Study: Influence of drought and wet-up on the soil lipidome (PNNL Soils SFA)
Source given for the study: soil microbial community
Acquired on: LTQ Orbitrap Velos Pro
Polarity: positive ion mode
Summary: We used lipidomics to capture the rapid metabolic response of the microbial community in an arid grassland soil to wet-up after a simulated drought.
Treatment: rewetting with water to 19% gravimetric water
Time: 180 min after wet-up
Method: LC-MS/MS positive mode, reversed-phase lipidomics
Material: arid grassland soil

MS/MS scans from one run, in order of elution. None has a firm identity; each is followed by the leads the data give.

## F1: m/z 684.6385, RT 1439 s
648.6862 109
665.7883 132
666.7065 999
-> Composition C42H84NO5+; not identified further. What was isolated is the M+2 isotope of that ion.

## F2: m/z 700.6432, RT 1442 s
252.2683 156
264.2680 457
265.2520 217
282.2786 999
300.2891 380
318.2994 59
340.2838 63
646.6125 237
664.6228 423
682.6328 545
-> Likely formula C42H85NO6 ([M+H]+, ion C42H86NO6+).
Annotated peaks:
682.6328 C42H84NO5+ loss of H2O
664.6228 C42H82NO4+ loss of 2 H2O
646.6125 C42H80NO3+ loss of 3 H2O
340.2838 C20H38NO3+
318.2994 C18H40NO3+
300.2891 C18H38NO2+
282.2786 C18H36NO+
265.2520 C18H33O+
264.2680 C18H34N+
252.2683 C17H34N+

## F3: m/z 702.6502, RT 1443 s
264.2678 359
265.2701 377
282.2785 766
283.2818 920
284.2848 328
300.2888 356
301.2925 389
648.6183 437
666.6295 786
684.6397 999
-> Best ion formula, uncertain: C42H86NO6+. What was isolated is the M+2 isotope of that ion.

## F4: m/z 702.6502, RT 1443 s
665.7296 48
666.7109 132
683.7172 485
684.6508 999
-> Best ion formula, uncertain: C42H86NO6+. What was isolated is the M+2 isotope of that ion.

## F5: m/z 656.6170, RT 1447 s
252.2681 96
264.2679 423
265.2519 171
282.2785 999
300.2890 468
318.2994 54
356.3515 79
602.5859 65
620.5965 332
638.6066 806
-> A weak lead: Cer 40:0;O4, C40H81NO5, [M+H]+.
Annotated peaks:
638.6066 C40H80NO4+ loss of H2O
620.5965 C40H78NO3+ loss of 2 H2O
602.5859 C40H76NO2+ loss of 3 H2O
356.3515 C22H46NO2+
318.2994 C18H40NO3+
300.2890 C18H38NO2+
282.2785 C18H36NO+
265.2519 C18H33O+
264.2679 C18H34N+
252.2681 C17H34N+

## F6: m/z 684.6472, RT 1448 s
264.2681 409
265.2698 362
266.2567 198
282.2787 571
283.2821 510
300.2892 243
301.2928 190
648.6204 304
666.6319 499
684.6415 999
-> Formula: undetermined. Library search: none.

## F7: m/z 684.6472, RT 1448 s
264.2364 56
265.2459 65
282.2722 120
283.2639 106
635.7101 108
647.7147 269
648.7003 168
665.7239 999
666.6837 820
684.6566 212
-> Best ion formula, uncertain: C42H86NO5+. Much of the strong signal is not assigned to this ion.

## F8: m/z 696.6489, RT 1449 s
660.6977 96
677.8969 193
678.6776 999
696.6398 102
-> Composition C43H86NO5+; not identified further. A better scan would help confirm this. Much of the strong signal is not assigned to this ion.

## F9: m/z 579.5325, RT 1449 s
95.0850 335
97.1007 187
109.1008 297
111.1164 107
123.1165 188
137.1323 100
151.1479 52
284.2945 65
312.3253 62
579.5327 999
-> Best ion formula, uncertain: C37H71O4+.
Annotated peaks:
579.5327 C37H71O4+ precursor
151.1479 C11H19+
137.1323 C10H17+
123.1165 C9H15+
111.1164 C8H15+
109.1008 C8H13+
97.1007 C7H13+
95.0850 C7H11+

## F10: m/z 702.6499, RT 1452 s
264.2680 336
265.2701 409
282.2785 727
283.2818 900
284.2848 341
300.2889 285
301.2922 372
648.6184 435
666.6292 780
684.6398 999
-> Best ion formula, uncertain: C42H86NO6+. What was isolated is the M+2 isotope of that ion.

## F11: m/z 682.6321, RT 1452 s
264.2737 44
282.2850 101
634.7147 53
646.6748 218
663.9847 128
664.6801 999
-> Composition C42H84NO5+; not identified further. A better scan would help confirm this. Much of the strong signal is not assigned to this ion.

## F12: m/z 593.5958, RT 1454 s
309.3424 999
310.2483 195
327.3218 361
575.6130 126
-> Composition C38H77N2O2+; not identified further. A better scan would help confirm this. Much of the strong signal is not assigned to this ion.

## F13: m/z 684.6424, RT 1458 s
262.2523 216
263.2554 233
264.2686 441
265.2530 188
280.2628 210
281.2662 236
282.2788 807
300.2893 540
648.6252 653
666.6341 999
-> Formula: undetermined. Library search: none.

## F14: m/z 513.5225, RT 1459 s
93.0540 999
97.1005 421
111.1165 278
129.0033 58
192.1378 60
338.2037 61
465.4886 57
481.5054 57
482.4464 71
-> A weak lead: MG O-30:0, C33H68O3, [M+H]+.
Annotated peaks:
111.1165 C8H15+
97.1005 C7H13+
93.0540 C3H9O3+

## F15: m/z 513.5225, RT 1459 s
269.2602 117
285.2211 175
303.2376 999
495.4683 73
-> Composition C33H69O3+; not identified further. A better scan would help confirm this. Much of the strong signal is not assigned to this ion.

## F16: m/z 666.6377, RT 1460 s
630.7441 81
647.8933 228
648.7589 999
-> Best ion formula, uncertain: C42H84NO4+. Much of the strong signal is not assigned to this ion.

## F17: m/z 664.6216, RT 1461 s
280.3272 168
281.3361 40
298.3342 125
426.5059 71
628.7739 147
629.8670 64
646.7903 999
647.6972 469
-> Likely inorganic or metal-containing ion.

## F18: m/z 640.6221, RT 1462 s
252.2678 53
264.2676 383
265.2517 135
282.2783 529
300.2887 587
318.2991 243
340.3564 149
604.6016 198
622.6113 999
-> Likely the lipid Cer 40:0;O3 (C40H81NO4, [M+H]+).
Annotated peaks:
622.6113 C40H80NO3+ loss of H2O
604.6016 C40H78NO2+ loss of 2 H2O
340.3564 C22H46NO+
318.2991 C18H40NO3+
300.2887 C18H38NO2+
282.2783 C18H36NO+
265.2517 C18H33O+
264.2676 C18H34N+
252.2678 C17H34N+

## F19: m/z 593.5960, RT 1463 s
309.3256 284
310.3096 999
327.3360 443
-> Likely CCCCCCCCCCCCCCCCCC(=O)NCCNC(=O)CCCCCCCCCCCCCCCCC or a close isomer (C38H76N2O2, [M+H]+).
Possible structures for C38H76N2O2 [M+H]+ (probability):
CCCCCCCCCCCCCCCCCC(=O)NCCNC(=O)CCCCCCCCCCCCCCCCC, p=0.75
not listed, p=0.25
Annotated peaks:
327.3360 C20H43N2O+
310.3096 C20H40NO+
309.3256 C20H41N2+

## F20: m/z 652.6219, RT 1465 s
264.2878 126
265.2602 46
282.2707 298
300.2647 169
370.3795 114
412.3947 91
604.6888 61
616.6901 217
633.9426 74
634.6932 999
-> Best ion formula, uncertain: C41H82NO4+. A better scan would help confirm this. Much of the strong signal is not assigned to this ion.

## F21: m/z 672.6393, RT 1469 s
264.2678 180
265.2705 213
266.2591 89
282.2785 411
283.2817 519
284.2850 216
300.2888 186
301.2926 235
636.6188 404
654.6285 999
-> Best ion formula, uncertain: C41H84NO5+. What was isolated is the M+2 isotope of that ion.

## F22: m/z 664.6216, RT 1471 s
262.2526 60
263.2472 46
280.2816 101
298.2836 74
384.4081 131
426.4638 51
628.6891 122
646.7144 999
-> Composition C42H82NO4+; not identified further. A better scan would help confirm this. Much of the strong signal is not assigned to this ion.

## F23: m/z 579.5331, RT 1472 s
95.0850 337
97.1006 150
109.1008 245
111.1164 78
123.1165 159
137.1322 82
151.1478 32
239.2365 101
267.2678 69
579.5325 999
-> Best ion formula, uncertain: C37H71O4+.
Annotated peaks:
579.5325 C37H71O4+ precursor
267.2678 C18H35O+
239.2365 C16H31O+
151.1478 C11H19+
137.1322 C10H17+
123.1165 C9H15+
111.1164 C8H15+
109.1008 C8H13+
97.1006 C7H13+
95.0850 C7H11+

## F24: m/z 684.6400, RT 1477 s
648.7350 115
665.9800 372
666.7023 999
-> Best ion formula, uncertain: C42H84NO5+. What was isolated is the M+2 isotope of that ion.

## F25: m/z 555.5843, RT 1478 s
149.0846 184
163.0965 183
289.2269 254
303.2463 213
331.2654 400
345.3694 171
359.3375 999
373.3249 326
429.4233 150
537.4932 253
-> Composition C40H75+; not identified further. A better scan would help confirm this. Much of the strong signal is not assigned to this ion.

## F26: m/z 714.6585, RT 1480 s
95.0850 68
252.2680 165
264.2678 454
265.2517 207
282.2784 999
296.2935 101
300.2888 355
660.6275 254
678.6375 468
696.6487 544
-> A weak lead: Cer 43:0;O5, C43H87NO6, [M+H]+.
Annotated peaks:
696.6487 C43H86NO5+ loss of H2O
678.6375 C43H84NO4+ loss of 2 H2O
660.6275 C43H82NO3+ loss of 3 H2O
300.2888 C18H38NO2+
296.2935 C19H38NO+
282.2784 C18H36NO+
265.2517 C18H33O+
264.2678 C18H34N+
252.2680 C17H34N+
95.0850 C7H11+

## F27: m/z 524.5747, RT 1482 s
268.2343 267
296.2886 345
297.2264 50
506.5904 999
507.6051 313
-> Best ion formula, uncertain: C35H74NO+. A better scan would help confirm this.

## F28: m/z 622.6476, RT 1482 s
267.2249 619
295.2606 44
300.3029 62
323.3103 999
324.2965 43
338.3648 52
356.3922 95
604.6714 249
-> Best ion formula, uncertain: C41H84NO2+. A better scan would help confirm this. Much of the strong signal is not assigned to this ion.

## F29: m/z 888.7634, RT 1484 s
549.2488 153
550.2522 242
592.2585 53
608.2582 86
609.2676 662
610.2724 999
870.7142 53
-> Best ion formula, uncertain: C55H102NO7+. Much of the strong signal is not assigned to this ion.

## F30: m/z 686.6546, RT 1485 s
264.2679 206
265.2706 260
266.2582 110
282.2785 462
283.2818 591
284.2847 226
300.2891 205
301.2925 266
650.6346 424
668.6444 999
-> Best ion formula, uncertain: C42H86NO5+. What was isolated is the M+2 isotope of that ion.

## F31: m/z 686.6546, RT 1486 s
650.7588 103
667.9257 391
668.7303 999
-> Likely inorganic or metal-containing ion. A better scan would help confirm this.

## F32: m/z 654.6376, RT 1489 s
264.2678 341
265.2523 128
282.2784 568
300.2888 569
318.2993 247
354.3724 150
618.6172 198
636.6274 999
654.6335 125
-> Likely the lipid Cer 41:0;O3 (C41H83NO4, [M+H]+).
Annotated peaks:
654.6335 C41H84NO4+ precursor
636.6274 C41H82NO3+ loss of H2O
618.6172 C41H80NO2+ loss of 2 H2O
354.3724 C23H48NO+
318.2993 C18H40NO3+
300.2888 C18H38NO2+
282.2784 C18H36NO+
265.2523 C18H33O+
264.2678 C18H34N+

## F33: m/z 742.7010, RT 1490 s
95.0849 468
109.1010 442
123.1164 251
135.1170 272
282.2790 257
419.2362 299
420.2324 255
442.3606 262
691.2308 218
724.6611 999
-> Low-mass fragments fit 135.1170 C10H15+, 123.1164 C9H15+, 109.1010 C8H13+, 95.0849 C7H11+. Formula: undetermined. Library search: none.

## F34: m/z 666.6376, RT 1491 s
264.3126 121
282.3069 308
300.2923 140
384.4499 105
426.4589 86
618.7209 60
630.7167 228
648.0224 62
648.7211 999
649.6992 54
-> Best ion formula, uncertain: C42H84NO4+. Much of the strong signal is not assigned to this ion.
